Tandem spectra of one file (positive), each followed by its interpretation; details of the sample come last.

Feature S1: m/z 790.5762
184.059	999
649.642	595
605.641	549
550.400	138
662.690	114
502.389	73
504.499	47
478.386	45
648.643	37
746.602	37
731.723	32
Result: Tentative composition C46H81NO7P+. A better scan would help confirm this. Some main peaks are unassigned, so the spectrum may be mixed. RT 19.4 min.

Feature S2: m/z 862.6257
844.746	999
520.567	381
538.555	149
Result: Composition C46H88NO13+; not identified further. A better scan would help confirm this. Some main peaks are unassigned, so the spectrum may be mixed. RT 18.4 min.

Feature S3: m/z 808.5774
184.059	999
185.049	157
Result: Tentative composition C46H81NO8P+. What was isolated is the M+2 isotope of that ion. RT 18.4 min.

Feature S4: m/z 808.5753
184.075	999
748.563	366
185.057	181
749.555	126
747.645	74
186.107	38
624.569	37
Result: Tentatively the lipid PC 38:6 (C46H80NO8P, [M+H]+). What was isolated is the M+2 isotope of that ion. RT 17.8 min.

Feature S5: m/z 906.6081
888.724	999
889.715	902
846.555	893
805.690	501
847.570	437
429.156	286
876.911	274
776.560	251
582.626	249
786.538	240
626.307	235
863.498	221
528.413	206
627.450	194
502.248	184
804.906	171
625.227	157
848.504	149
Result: Tentative composition C47H89NO13P+. This ion alone may not settle the call. RT 17.9 min.

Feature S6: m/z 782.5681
184.064	999
722.560	392
723.558	383 "C42H78NO6P+•"
598.630	71 "C42H80N+"
599.549	54
Result: Probably PC 36:4, C44H80NO8P, as [M+H]+. RT 19.0 min.

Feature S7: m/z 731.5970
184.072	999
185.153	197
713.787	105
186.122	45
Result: Tentative composition C41H82N2O6P+. What was isolated is the M+2 isotope of that ion. RT 18.7 min.

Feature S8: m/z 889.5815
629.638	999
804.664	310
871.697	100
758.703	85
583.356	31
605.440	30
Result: Tentative composition C47H86O13P+. This ion alone may not settle the call. Some main peaks are unassigned, so the spectrum may be mixed. RT 17.9 min.

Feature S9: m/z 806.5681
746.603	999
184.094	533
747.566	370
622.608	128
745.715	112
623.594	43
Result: Tentative composition C46H81NO8P+. RT 17.7 min.

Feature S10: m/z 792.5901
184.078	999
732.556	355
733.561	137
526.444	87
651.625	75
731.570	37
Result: Tentative composition C46H83NO7P+. A better scan would help confirm this. Some main peaks are unassigned, so the spectrum may be mixed. RT 20.0 min.

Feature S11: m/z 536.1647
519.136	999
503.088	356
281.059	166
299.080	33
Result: Likely siloxane background ion. A better scan would help confirm this. RT 18.8 min.

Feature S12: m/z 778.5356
595.471	999
146.982	705 "C2H5NaO4P+"
573.488	309
719.463	152 "C39H69NaO8P+"
184.074	66
463.222	55 "C23H37NaO6P+"
313.274	46 "C19H37O3+"
778.537	38 "C42H78NNaO8P+ (precursor)"
Result: Tentative composition C42H78NNaO8P+. Likely class: Glycerophospholipids. RT 18.0 min.

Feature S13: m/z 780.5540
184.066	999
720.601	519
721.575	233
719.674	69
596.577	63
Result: Tentative composition C44H79NO8P+. A better scan would help confirm this. RT 17.8 min.

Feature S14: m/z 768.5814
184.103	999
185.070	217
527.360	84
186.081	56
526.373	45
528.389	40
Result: Tentative composition C44H81NO7P+. What was isolated is the M+2 isotope of that ion. RT 19.8 min.

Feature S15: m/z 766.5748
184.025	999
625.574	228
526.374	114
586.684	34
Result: Tentative composition C44H81NO7P+. RT 19.9 min.

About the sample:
Source: Homo sapiens
Mass spectrometer: LTQ Velos ETD
This injection: material: blood plasma; method: LC-MS/MS lipidomics positive mode; clinical group: undiagnosed disease network participant (proband or relative)
Dataset: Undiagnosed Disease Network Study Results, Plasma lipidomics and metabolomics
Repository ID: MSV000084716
